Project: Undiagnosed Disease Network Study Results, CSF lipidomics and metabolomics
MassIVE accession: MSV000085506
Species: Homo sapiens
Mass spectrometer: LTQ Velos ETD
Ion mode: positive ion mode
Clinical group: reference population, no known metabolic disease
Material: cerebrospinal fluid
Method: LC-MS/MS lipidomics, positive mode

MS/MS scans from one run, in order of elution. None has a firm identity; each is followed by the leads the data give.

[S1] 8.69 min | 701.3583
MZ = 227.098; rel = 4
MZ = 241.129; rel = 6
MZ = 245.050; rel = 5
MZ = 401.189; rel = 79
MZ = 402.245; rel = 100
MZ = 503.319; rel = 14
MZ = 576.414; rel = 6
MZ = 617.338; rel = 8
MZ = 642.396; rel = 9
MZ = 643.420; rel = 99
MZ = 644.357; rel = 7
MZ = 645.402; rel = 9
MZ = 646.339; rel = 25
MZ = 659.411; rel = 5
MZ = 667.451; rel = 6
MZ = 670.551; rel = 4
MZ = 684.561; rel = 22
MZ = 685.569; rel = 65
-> Ion formula probably C35H59O10P2+. This scan alone may not settle the call. Confidence 0.73.
Peak assignments: 401.189 C23H30O4P+

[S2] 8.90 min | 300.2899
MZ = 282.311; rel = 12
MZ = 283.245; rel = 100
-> The ion is C18H38NO2+. Some main peaks are unassigned, so the spectrum may be mixed.

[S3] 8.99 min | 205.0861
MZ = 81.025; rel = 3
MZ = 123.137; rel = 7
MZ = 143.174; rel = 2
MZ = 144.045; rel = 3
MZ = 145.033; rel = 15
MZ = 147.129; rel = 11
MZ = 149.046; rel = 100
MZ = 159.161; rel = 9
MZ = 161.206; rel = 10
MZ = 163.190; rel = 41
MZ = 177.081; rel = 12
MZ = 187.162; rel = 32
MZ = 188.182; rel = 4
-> Ion formula probably C12H13O3+. This scan alone may not settle the call. Some main peaks are unassigned, so the spectrum may be mixed.

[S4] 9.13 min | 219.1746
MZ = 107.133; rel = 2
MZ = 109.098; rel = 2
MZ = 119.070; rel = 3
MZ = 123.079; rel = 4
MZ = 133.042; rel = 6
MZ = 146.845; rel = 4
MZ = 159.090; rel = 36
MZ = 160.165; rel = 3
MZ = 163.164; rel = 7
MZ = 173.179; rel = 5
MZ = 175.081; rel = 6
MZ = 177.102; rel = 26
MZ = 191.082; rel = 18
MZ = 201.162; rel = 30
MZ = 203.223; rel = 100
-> Ion formula probably C15H23O+. This scan alone may not settle the call.

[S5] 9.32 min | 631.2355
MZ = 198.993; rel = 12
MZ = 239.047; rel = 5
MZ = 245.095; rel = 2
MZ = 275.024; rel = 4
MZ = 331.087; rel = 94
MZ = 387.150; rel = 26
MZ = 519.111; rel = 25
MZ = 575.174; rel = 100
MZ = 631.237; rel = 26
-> Neutral losses: C4H8 to 575.174. Tentative formulas, best first: C36H41O6P2+ 0.16.

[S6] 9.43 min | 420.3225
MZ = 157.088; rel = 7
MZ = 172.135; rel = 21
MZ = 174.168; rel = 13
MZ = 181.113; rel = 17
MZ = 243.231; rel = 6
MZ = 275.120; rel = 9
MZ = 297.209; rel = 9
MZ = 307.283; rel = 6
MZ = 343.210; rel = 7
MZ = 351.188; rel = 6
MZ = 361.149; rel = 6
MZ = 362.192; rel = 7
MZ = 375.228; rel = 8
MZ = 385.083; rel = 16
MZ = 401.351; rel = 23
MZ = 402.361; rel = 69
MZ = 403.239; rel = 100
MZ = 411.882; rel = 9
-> Ion formula probably C24H42N3O3+. This ion alone may not settle the call.

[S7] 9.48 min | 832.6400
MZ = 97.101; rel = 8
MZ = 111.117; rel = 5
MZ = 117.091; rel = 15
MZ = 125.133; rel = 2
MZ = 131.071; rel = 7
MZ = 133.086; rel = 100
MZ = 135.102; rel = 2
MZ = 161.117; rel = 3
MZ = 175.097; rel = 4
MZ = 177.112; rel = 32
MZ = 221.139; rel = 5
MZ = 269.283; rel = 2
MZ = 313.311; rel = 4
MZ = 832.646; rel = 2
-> [M+NH4]+ of C42H86O14; a weak lead is CCCCCCCCCCCCCCCCOCCOCCOCCOCCOCCOCCOCCOCCOCCOCCOCCOCCOCCO or something close to it. Confidence 0.56.
Peak assignments: 97.101 C7H13+; 111.117 C8H15+; 117.091 C6H13O2+; 131.071 C6H11O3+; 133.086 C6H13O3+; 177.112 C8H17O4+; 221.139 C10H21O5+; 313.311 C20H41O2+; 832.646 C42H90NO14+ (precursor)
Chance of each structure for C42H86O14 [M+NH4]+: CCCCCCCCCCCCCCCCOCCOCCOCCOCCOCCOCCOCCOCCOCCOCCOCCOCCOCCO (0.56); not listed (0.44)

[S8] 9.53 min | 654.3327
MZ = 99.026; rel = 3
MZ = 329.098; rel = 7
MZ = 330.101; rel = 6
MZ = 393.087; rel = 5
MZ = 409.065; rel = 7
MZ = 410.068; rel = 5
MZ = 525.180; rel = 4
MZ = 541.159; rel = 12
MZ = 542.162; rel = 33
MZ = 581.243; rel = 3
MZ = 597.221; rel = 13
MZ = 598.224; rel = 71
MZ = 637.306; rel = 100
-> Ion formula probably C33H54NO8P2+. The call may need more than this one scan.

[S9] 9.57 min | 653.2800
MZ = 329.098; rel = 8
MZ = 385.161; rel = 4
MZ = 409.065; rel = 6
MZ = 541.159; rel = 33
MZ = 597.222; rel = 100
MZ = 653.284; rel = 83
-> Neutral losses: C4H8 to 597.222. Tentative formulas, best first: C36H40F3N2O6+ 0.29.

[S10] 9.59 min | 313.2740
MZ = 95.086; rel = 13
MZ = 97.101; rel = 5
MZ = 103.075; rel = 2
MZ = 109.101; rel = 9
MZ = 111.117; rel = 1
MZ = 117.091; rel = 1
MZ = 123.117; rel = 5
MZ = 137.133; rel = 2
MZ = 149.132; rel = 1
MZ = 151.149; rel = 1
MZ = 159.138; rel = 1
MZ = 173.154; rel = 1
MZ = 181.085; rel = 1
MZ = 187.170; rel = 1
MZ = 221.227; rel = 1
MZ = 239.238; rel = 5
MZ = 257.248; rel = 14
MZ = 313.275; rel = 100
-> Likely the lipid MG 16:0 (C19H38O4, [M+H-H2O]+). Confidence 0.74.
Peak assignments: 95.086 C7H11+; 97.101 C7H13+; 103.075 C5H11O2+; 109.101 C8H13+; 111.117 C8H15+; 117.091 C6H13O2+ (loss of C13H24O); 123.117 C9H15+ (loss of C10H22O3); 137.133 C10H17+ (loss of C9H20O3); 149.132 C11H17+ (loss of C8H20O3); 151.149 C11H19+ (loss of C8H18O3); 159.138 C9H19O2+ (loss of C10H18O); 173.154 C10H21O2+ (loss of C9H16O); 187.170 C11H23O2+ (loss of C8H14O); 221.227 C16H29+ (loss of C3H8O3); 239.238 C16H31O+ (loss of C3H6O2); 257.248 C16H33O2+ (loss of C3H4O); 313.275 C19H37O3+ (precursor)

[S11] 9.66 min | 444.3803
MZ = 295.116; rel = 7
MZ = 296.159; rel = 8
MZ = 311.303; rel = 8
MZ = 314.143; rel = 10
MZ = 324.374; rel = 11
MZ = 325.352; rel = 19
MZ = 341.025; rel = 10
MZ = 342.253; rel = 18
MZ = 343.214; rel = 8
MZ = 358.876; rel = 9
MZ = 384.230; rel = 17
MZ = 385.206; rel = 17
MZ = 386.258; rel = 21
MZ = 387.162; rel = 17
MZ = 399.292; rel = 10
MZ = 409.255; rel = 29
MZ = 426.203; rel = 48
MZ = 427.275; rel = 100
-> Ion formula probably C24H50N3O4+. This scan alone may not settle the call. Some main peaks are unassigned, so the spectrum may be mixed.

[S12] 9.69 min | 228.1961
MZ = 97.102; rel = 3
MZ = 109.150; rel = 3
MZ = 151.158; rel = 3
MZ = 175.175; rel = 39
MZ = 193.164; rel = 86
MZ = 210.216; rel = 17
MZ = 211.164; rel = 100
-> Ion formula probably C13H26NO2+. Some main peaks are unassigned, so the spectrum may be mixed.

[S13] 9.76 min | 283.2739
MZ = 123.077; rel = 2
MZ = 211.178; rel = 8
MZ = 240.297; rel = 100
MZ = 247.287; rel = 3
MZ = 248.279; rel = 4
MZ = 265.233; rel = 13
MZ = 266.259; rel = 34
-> Ion formula probably C17H35N2O+. This scan alone may not settle the call. Some main peaks are unassigned, so the spectrum may be mixed.

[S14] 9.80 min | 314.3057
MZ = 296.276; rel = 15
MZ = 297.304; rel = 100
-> Ion formula probably C19H40NO2+. Confidence 0.77.

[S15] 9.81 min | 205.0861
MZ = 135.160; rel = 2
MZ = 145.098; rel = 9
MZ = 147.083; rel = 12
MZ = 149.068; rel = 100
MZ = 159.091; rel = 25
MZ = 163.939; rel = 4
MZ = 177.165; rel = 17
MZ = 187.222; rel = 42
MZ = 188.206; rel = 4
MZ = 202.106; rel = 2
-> Ion formula probably C12H13O3+. This scan alone may not settle the call. Some main peaks are unassigned, so the spectrum may be mixed.

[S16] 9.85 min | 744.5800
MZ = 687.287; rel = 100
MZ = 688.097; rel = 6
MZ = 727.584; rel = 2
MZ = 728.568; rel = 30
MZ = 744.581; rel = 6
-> Ion formula probably C38H82NO12+. This scan alone may not settle the call. Some main peaks are unassigned, so the spectrum may be mixed.

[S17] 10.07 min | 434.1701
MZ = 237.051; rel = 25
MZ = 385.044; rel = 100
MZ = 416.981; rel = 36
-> Ion formula probably C22H26F2N3O2S+. This scan alone may not settle the call. Some main peaks are unassigned, so the spectrum may be mixed.

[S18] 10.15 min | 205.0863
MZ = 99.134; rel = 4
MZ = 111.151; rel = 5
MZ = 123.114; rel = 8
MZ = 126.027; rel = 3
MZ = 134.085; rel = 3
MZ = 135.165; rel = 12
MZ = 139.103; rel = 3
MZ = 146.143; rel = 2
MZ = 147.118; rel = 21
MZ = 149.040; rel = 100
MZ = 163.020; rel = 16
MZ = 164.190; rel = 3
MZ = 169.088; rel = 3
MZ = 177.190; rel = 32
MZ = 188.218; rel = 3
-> The ion is C12H13O3+. This scan alone may not settle the call.

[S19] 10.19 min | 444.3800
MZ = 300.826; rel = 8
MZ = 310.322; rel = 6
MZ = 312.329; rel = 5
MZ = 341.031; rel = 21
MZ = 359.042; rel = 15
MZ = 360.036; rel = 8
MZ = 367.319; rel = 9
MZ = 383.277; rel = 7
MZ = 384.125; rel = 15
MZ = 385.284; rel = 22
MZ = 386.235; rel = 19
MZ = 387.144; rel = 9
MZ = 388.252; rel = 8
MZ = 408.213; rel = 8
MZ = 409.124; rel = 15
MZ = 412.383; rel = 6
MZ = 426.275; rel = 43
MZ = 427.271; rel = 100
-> Likely siloxane background ion. This scan alone may not settle the call. Confidence 0.93.

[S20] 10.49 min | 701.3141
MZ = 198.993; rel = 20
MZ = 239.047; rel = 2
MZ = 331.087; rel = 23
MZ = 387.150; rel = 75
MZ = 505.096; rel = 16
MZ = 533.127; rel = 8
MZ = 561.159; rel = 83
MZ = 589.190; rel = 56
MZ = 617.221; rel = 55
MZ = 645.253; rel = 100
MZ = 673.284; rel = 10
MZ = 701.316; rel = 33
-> Neutral losses: C4H8 to 645.253. Tentative formulas, best first: C42H42FN4O5+ 0.46.

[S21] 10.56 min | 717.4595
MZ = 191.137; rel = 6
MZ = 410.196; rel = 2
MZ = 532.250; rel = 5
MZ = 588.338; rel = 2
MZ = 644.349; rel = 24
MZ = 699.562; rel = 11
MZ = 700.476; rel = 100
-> Ion formula probably C42H61N4O6+. This scan alone may not settle the call. Some main peaks are unassigned, so the spectrum may be mixed.

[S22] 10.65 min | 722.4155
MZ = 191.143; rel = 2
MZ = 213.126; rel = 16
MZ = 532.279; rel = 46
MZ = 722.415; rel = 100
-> Tentatively Antioxidant TH-1790, Cc1cc(C(C)(C)C)c(O)c(C)c1Cn1c(=O)n(Cc2c(C)cc(C(C)(C)C)c(O)c2C)c(=O)n(Cc2c(C)cc(C(C)(C)C)c(O)c2C)c1=O (C42H57N3O6, [M+Na]+). Confidence 0.57.
Peak assignments: 191.143 C13H19O+; 213.126 C13H18NaO+; 722.415 C42H57N3NaO6+ (precursor)
Chance of each structure for C42H57N3O6 [M+Na]+: Antioxidant TH-1790, Cc1cc(C(C)(C)C)c(O)c(C)c1Cn1c(=O)n(Cc2c(C)cc(C(C)(C)C)c(O)c2C)c(=O)n(Cc2c(C)cc(C(C)(C)C)c(O)c2C)c1=O (0.57); CCc1cc(Cn2c(=O)n(Cc3cc(CC)c(O)c(C(C)(C)C)c3)c(=O)n(Cc3cc(CC)c(O)c(C(C)(C)C)c3)c2=O)cc(C(C)(C)C)c1O (0.04); CC(C)c1cc(Cn2c(=O)n(Cc3cc(C(C)C)c(O)c(C(C)C)c3)c(=O)n(Cc3cc(C(C)C)c(O)c(C(C)C)c3)c2=O)cc(C(C)C)c1O (0.04); not listed (0.35)

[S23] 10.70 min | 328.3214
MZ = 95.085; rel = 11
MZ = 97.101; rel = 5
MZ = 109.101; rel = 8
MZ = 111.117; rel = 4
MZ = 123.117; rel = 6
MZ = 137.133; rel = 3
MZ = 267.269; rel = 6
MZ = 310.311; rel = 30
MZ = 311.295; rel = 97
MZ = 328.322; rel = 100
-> Likely NAE 18:0, CCCCCCCCCCCCCCCCCC(=O)NCCO or a close isomer (C20H41NO2, [M+H]+). Confidence 0.70.
Peak assignments: 95.085 C7H11+; 97.101 C7H13+; 109.101 C8H13+; 111.117 C8H15+; 123.117 C9H15+; 267.269 C18H35O+ (loss of C2H7NO); 310.311 C20H40NO+ (loss of H2O); 311.295 C20H39O2+ (loss of NH3); 328.322 C20H42NO2+ (precursor)
Chance of each structure for C20H41NO2 [M+H]+: NAE 18:0, CCCCCCCCCCCCCCCCCC(=O)NCCO (0.70); not listed (0.30)

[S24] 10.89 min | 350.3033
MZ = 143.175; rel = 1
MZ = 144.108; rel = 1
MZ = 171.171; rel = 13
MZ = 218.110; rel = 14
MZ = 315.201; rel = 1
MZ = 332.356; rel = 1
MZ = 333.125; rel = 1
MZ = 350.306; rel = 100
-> Ion formula probably C20H41NNaO2+. This ion alone may not settle the call.

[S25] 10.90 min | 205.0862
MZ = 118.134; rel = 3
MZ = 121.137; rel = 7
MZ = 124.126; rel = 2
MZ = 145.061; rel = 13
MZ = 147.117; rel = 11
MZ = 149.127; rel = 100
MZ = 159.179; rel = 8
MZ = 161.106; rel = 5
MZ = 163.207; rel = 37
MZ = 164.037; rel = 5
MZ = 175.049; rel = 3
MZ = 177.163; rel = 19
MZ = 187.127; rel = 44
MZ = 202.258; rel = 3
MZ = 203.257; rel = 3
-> Ion formula probably C12H13O3+. This scan alone may not settle the call. Some main peaks are unassigned, so the spectrum may be mixed.
